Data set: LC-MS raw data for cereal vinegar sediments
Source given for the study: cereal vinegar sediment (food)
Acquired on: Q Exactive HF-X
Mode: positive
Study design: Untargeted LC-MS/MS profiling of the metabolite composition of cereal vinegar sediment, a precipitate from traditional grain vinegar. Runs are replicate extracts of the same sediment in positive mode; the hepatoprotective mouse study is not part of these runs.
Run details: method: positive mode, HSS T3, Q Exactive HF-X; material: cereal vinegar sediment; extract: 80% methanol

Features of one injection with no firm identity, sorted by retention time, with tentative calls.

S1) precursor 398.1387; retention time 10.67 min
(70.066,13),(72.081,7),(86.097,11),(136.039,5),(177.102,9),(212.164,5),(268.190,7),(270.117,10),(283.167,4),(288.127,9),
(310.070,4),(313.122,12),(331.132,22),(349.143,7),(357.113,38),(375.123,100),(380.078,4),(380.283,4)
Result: Low-mass fragments fit 86.097 C5H12N+, 72.081 C4H10N+, 70.066 C4H8N+.

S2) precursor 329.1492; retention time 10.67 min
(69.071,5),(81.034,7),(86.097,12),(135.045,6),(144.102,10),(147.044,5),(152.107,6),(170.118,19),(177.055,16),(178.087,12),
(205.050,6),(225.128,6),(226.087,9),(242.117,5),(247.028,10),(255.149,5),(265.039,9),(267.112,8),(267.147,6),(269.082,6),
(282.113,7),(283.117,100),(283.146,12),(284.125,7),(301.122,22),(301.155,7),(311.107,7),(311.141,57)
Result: Neutral losses: H2O to 311.141, CH2O2 to 283.146. Ion C18H21N2O4+, likely [M+H]+ of C18H20N2O4; structure open. Estimated probability 0.77.

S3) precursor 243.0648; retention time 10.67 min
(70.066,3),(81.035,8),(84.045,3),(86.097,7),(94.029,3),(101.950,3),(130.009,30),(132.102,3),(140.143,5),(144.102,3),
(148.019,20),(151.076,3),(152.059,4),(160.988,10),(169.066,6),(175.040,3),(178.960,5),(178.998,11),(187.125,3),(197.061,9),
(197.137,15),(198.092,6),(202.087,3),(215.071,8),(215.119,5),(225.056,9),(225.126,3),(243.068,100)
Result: Neutral losses: H2O to 225.056, CO to 215.071, CH2O2 to 197.061, C2H2O3 to 169.066. Low-mass fragments fit 86.097 C5H12N+, 84.045 C4H6NO+, 70.066 C4H8N+. Commonly read as 86.097 (leucine or isoleucine immonium), though other structures fit.

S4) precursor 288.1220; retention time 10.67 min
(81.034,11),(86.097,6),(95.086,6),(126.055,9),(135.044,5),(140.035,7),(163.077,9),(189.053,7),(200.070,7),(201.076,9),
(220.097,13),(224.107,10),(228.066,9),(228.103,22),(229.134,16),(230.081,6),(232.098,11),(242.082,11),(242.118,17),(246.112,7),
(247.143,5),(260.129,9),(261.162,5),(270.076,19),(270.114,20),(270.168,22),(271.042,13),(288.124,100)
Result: Neutral losses: H2O to 270.114, CH2O2 to 242.118, C2H6O to 242.082, C2H4O2 to 228.103. Best ion formula, uncertain: C16H18NO4+. A better scan would help confirm this. Estimated probability 0.86.

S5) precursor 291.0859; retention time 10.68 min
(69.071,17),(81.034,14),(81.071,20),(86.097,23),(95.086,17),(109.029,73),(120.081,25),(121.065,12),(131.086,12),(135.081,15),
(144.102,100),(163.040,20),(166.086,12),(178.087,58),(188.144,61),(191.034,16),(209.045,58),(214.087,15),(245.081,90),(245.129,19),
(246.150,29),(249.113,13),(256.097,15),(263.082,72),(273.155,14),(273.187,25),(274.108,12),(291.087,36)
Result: Neutral losses: CH2O2 to 245.081. Low-mass fragments fit 144.102 C7H14NO2+, 120.081 C8H10N+, 109.029 C6H5O2+. Commonly read as 120.081 (phenylalanine immonium), though other structures fit.

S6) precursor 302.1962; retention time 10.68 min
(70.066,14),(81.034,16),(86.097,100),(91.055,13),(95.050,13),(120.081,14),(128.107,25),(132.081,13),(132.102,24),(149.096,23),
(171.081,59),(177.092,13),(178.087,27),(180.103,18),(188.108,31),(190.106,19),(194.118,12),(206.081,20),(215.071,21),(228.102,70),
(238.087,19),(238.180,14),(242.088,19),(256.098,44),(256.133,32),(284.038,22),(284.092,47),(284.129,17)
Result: Neutral losses: CH2O2 + H2O to 238.180. Ion C15H28NO5+, likely [M+H]+ of C15H27NO5; structure open.

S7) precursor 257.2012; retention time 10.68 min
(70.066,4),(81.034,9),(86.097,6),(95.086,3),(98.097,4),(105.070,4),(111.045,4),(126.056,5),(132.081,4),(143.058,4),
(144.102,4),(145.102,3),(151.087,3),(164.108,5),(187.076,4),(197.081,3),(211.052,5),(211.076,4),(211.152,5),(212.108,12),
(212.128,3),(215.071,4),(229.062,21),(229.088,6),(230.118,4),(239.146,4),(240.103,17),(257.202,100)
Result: Low-mass fragments fit 105.070 C8H9+, 86.097 C5H12N+, 70.066 C4H8N+. Commonly read as 86.097 (leucine or isoleucine immonium), 70.066 (proline immonium), though other structures fit.

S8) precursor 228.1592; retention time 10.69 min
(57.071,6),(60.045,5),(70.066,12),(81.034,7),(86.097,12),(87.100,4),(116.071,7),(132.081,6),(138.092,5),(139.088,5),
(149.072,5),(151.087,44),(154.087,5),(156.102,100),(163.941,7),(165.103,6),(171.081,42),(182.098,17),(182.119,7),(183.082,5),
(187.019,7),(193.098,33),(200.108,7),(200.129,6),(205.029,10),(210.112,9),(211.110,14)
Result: Ion C12H22NO3+, likely [M+H]+ of C12H21NO3; structure open.

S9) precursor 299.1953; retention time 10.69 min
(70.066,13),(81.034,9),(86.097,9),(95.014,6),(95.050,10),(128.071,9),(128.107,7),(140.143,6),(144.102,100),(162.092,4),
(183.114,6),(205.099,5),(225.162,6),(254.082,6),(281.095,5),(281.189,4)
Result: Low-mass fragments fit 144.102 C7H14NO2+, 95.050 C6H7O+, 70.066 C4H8N+. Tentative formulas, best first: C15H27N2O4+ 0.14.

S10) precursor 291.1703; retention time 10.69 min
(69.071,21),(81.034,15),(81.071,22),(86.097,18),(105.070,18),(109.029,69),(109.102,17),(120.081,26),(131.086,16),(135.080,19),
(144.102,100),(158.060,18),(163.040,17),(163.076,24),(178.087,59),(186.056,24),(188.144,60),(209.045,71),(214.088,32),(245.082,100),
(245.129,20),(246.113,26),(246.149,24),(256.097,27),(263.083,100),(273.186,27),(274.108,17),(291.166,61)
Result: Probably not a sample metabolite as such: calcium adduct ion, CaC10H27N4O3+. Estimated probability 0.52.

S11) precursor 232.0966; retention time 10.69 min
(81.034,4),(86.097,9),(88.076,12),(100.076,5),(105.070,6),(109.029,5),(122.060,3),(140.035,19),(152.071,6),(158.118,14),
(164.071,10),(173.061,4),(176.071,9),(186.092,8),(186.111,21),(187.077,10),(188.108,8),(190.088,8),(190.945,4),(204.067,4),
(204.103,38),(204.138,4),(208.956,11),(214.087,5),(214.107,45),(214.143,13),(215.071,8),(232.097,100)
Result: Neutral losses: NH3 to 215.071, CO to 204.103, CH3NO to 187.077, CH2O2 to 186.092. Best ion formula, uncertain: C13H14NO3+. Estimated probability 0.82.

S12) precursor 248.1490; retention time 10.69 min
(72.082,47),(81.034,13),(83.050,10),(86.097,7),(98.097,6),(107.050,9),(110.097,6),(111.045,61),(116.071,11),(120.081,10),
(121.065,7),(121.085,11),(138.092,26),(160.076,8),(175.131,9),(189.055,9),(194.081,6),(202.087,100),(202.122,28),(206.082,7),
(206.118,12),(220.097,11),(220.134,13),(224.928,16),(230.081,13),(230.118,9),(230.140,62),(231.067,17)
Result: Neutral losses: H2O to 230.140. Best ion formula, uncertain: C11H22NO5+. Estimated probability 0.53.

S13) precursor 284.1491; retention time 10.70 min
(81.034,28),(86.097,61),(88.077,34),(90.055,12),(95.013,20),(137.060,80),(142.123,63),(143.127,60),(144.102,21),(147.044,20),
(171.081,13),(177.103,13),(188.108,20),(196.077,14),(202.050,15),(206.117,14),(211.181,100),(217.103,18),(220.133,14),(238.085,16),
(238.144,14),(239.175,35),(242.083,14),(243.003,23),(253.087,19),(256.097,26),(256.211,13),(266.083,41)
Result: Neutral losses: CH2O2 to 238.144, CH2O2 + H2O to 220.133. Low-mass fragments fit 142.123 C8H16NO+, 88.077 C4H10NO+, 86.097 C5H12N+. Commonly read as 86.097 (leucine or isoleucine immonium), though other structures fit.

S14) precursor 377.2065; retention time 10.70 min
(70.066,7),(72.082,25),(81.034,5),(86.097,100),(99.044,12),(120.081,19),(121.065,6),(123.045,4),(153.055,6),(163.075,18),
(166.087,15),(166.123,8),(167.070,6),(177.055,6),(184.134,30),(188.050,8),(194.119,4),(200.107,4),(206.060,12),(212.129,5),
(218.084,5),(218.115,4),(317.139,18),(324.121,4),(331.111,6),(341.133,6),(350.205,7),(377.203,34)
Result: Best ion formula, uncertain: C20H29N2O5+. Another ion of the same compound would help confirm this. Estimated probability 0.52.

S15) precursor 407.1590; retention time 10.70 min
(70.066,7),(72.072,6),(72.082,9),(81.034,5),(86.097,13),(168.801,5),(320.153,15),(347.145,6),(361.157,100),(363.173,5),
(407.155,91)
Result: Low-mass fragments fit 86.097 C5H12N+, 72.082 C4H10N+, 70.066 C4H8N+. Tentative formulas, best first: C23H23N2O5+ 0.51; C15H27N4O7S+ 0.14. If right, neutral C23H22N2O5, [M+H]+.

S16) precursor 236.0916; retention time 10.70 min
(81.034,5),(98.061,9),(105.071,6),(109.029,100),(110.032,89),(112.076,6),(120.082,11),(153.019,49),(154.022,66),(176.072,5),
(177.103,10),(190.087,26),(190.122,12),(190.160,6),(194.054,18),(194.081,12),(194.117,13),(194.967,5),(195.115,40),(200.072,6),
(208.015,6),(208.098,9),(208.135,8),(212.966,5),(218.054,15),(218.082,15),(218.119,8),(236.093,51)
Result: Neutral losses: H2O to 218.082, C2H2O to 194.081, CH2O2 to 190.087. Best ion formula, uncertain: C12H14NO4+.

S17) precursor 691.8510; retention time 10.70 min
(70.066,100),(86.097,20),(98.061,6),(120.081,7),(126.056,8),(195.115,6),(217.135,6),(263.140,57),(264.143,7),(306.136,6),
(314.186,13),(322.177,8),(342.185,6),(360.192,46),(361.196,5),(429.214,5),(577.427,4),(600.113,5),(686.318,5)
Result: Low-mass fragments fit 126.056 C6H8NO2+, 86.097 C5H12N+, 70.066 C4H8N+. Commonly read as 86.097 (leucine or isoleucine immonium), 70.066 (proline immonium), though other structures fit.

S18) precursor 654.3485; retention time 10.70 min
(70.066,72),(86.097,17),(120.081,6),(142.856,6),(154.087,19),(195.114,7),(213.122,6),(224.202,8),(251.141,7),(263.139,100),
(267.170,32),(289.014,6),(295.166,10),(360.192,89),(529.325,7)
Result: Low-mass fragments fit 154.087 C8H12NO2+, 86.097 C5H12N+, 70.066 C4H8N+. Commonly read as 86.097 (leucine or isoleucine immonium), 70.066 (proline immonium), though other structures fit.

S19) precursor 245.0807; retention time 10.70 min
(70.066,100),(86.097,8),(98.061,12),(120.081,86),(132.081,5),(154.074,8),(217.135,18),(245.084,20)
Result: Low-mass fragments fit 98.061 C5H8NO+, 86.097 C5H12N+, 70.066 C4H8N+. Commonly read as 70.066 (proline immonium), though other structures fit.
